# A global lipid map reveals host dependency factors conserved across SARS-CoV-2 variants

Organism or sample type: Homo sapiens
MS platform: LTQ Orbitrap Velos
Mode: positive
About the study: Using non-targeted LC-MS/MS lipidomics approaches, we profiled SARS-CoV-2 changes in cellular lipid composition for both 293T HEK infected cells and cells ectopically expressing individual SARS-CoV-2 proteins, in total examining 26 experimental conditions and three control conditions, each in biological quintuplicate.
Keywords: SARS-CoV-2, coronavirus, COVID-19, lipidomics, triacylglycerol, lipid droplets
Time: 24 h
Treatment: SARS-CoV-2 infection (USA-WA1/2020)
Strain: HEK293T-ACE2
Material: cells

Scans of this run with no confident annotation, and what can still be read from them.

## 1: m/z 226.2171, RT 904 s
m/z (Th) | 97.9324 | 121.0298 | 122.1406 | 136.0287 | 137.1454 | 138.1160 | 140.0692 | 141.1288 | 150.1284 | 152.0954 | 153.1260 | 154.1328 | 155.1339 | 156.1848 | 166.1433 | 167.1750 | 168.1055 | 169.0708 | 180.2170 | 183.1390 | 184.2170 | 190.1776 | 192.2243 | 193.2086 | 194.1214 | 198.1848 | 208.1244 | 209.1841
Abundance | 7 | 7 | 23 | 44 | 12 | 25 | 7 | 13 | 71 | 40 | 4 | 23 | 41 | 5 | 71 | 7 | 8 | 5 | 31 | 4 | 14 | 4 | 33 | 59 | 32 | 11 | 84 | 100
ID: Ion formula probably C14H28NO+. This scan alone may not settle the call. Some main peaks are unassigned, so the spectrum may be mixed.

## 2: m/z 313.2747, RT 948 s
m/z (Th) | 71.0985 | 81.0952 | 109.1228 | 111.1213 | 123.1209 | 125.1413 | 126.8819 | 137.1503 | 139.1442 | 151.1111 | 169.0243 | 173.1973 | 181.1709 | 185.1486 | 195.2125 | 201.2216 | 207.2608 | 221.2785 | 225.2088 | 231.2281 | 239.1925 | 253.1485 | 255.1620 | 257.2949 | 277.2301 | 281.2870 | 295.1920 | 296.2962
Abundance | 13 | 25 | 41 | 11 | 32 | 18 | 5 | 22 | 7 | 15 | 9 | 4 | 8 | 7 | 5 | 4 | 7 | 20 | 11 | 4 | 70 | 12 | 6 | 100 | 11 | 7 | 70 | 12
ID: Ion formula C19H37O3+; adduct and structure open. This scan alone may not settle the call. Some main peaks are unassigned, so the spectrum may be mixed.

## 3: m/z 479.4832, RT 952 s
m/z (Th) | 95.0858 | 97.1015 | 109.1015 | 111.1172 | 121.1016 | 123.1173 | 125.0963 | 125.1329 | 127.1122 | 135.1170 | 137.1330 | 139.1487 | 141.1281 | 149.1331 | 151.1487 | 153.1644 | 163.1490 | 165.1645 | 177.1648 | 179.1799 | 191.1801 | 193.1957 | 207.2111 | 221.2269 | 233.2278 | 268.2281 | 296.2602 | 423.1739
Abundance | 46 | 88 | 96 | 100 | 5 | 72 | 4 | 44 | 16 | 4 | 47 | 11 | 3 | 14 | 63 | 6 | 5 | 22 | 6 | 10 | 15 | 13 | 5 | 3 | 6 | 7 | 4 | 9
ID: Formula candidates: C32H63O2+ (score 0.86, explains 95%). Under C32H63O2+: main product ions: 233.2278 C17H29+, 207.2111 C15H27+, 193.1957 C14H25+, 191.1801 C14H23+, 179.1799 C13H23+, 177.1648 C13H21+, 165.1645 C12H21+, 163.1490 C12H19+, 153.1644 C11H21+, 151.1487 C11H19+, 149.1331 C11H17+, 139.1487 C10H19+, 137.1330 C10H17+, 127.1122 C8H15O+, 125.1329 C9H17+, 123.1173 C9H15+, 121.1016 C9H13+, 111.1172 C8H15+, 109.1015 C8H13+, 97.1015 C7H13+, 95.0858 C7H11+. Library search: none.

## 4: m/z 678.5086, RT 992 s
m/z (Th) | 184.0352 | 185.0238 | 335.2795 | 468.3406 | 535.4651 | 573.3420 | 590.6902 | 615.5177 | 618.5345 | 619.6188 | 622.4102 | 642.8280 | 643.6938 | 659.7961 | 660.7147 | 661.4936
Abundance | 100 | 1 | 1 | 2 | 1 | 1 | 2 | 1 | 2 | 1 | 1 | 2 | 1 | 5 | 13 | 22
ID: Ion formula probably C36H73NO8P+. This scan alone may not settle the call.

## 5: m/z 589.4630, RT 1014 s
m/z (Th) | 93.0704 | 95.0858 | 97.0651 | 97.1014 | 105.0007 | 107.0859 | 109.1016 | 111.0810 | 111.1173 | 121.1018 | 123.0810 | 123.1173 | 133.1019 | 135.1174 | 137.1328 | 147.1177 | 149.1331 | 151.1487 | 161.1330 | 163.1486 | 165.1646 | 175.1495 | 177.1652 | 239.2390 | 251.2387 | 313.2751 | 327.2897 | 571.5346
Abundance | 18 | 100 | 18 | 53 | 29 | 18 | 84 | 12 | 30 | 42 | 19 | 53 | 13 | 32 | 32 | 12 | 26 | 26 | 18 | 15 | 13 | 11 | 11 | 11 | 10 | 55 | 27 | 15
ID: Formula candidates: C40H61O3+ (score 0.73, explains 92%). Under C40H61O3+: fragment formulas: 327.2897 C20H39O3+, 313.2751 C19H37O3+, 251.2387 C17H31O+, 239.2390 C16H31O+, 177.1652 C13H21+, 175.1495 C13H19+, 165.1646 C12H21+, 163.1486 C12H19+, 161.1330 C12H17+, 151.1487 C11H19+, 149.1331 C11H17+, 147.1177 C11H15+, 137.1328 C10H17+, 135.1174 C10H15+, 133.1019 C10H13+, 123.1173 C9H15+, 123.0810 C8H11O+, 121.1018 C9H13+, 111.1173 C8H15+, 111.0810 C7H11O+, 109.1016 C8H13+, 107.0859 C8H11+, 97.1014 C7H13+, 97.0651 C6H9O+, 95.0858 C7H11+, 93.0704 C7H9+. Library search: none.

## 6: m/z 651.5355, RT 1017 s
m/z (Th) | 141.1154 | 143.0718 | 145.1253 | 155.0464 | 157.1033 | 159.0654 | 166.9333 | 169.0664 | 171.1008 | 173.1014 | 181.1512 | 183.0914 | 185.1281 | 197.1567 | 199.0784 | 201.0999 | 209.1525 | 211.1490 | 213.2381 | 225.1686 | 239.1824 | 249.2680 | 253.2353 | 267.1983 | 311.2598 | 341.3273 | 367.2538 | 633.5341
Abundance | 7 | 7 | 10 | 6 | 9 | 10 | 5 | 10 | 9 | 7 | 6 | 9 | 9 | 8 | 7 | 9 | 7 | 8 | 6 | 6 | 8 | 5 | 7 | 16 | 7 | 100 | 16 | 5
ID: Ion formula C43H71O4+; adduct and structure open. This scan alone may not settle the call. Some main peaks are unassigned, so the spectrum may be mixed.

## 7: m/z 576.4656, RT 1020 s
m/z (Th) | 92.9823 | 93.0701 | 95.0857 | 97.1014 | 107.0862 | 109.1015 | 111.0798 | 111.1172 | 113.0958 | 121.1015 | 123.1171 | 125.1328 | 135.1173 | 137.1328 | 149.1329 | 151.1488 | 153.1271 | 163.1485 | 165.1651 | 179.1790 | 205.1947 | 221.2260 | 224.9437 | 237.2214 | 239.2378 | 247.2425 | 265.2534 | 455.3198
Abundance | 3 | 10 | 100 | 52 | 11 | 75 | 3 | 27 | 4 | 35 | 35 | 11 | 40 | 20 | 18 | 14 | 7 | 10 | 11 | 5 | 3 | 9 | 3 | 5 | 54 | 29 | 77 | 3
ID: Fragments with one fitting formula: 165.1651 C12H21+, 163.1485 C12H19+, 151.1488 C11H19+, 149.1329 C11H17+, 137.1328 C10H17+, 135.1173 C10H15+, 125.1328 C9H17+, 123.1171 C9H15+, 121.1015 C9H13+, 111.1172 C8H15+, 109.1015 C8H13+, 107.0862 C8H11+, 97.1014 C7H13+, 95.0857 C7H11+, 93.0701 C7H9+. Formula candidates: C35H62NO5+ (score 0.50, explains 95%); C32H66NO5S+ (score 0.12, explains 95%). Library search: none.

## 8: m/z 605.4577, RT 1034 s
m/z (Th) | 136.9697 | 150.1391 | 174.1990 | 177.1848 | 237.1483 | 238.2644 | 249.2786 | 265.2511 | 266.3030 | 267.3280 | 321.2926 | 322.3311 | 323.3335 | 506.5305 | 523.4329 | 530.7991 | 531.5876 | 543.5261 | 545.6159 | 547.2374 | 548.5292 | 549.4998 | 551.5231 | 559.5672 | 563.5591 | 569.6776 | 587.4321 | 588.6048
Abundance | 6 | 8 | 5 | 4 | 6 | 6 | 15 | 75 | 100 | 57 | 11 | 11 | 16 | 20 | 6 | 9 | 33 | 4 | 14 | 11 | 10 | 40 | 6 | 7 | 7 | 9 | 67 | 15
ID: Ion formula probably C32H65N2O6S+. Another ion of the same compound would help confirm this. Some main peaks are unassigned, so the spectrum may be mixed.

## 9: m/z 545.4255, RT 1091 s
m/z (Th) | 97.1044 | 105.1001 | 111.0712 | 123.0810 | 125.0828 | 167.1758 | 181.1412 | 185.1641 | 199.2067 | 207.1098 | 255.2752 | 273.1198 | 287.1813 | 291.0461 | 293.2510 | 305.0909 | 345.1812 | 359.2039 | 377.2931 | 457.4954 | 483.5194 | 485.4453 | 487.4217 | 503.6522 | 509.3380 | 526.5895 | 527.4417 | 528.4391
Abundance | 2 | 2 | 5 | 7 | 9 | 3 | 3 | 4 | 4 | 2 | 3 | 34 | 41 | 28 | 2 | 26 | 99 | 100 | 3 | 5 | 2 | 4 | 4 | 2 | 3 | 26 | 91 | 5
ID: Fragments with one fitting formula: 125.0828 C5H9N4+, 123.0810 C8H11O+. No formula scored well. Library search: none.

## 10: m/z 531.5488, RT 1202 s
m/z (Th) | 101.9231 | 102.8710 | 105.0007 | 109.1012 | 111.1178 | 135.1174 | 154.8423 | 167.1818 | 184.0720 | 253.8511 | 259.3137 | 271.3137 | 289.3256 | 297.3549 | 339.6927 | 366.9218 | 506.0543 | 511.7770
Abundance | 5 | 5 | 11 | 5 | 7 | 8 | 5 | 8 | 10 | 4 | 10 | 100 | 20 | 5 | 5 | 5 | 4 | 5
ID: Fragments with one fitting formula: 135.1174 C10H15+, 111.1178 C8H15+, 109.1012 C8H13+. No formula scored well. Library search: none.

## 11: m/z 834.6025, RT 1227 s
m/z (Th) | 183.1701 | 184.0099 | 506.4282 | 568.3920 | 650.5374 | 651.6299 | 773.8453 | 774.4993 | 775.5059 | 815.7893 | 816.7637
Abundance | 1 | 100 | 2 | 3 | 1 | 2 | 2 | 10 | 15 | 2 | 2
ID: Ion formula probably C48H85NO8P+.

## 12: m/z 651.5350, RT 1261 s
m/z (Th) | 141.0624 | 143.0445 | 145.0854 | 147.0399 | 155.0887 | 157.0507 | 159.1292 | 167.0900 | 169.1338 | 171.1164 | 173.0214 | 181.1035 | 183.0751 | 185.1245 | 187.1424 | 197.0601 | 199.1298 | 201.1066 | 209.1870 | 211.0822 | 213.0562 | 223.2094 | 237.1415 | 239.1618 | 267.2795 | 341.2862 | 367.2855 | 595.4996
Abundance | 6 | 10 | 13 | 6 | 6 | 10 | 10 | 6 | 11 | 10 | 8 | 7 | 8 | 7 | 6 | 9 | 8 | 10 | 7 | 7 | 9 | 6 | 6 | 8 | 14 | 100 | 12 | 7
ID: Likely formula C43H72O5 ([M+H-H2O]+, ion C43H71O4+). Class: Glycerolipids. This scan alone may not settle the call.
Peak formulas, by exact mass: 157.0507: C7H9O4+; 197.0601: C13H9O2+; 213.0562: C13H9O3+; 341.2862: C24H37O+; 367.2855: C22H39O4+

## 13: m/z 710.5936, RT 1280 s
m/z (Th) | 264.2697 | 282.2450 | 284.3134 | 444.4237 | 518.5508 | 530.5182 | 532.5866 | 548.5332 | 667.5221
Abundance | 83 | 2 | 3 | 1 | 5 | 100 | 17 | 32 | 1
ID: Ion formula probably C42H80NO7+.
Peak formulas, by exact mass: 264.2697: C18H34N+; 530.5182: C32H68NO4+; 548.5332: C40H68+•

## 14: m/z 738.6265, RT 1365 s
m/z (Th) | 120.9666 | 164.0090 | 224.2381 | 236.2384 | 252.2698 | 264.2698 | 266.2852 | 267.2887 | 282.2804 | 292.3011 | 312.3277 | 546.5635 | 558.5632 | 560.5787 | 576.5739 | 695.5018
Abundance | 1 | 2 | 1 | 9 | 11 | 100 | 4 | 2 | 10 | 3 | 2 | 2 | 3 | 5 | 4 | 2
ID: Likely the lipid HexCer 38:1;O2 (C44H85NO8, [M+H-H2O]+).
Peak formulas, by exact mass: 236.2384: C16H30N+; 252.2698: C17H34N+; 264.2698: C18H34N+; 282.2804: C18H36NO+; 560.5787: C38H74NO+

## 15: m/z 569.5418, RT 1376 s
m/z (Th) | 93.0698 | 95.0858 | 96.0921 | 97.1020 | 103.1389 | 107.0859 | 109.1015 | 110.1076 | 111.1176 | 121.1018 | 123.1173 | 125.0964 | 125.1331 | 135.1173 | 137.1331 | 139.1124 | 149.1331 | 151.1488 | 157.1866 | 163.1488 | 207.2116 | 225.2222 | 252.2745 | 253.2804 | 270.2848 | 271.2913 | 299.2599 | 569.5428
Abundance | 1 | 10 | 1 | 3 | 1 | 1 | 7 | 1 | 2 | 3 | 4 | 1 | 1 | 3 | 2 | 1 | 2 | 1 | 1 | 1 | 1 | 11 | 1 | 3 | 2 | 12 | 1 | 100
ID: Fragments with one fitting formula: 163.1488 C12H19+, 151.1488 C11H19+, 149.1331 C11H17+, 137.1331 C10H17+, 135.1173 C10H15+, 125.1331 C9H17+, 123.1173 C9H15+, 121.1018 C9H13+, 111.1176 C8H15+, 109.1015 C8H13+, 107.0859 C8H11+, 97.1020 C7H13+, 95.0858 C7H11+, 93.0698 C7H9+. No formula scored well. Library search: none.
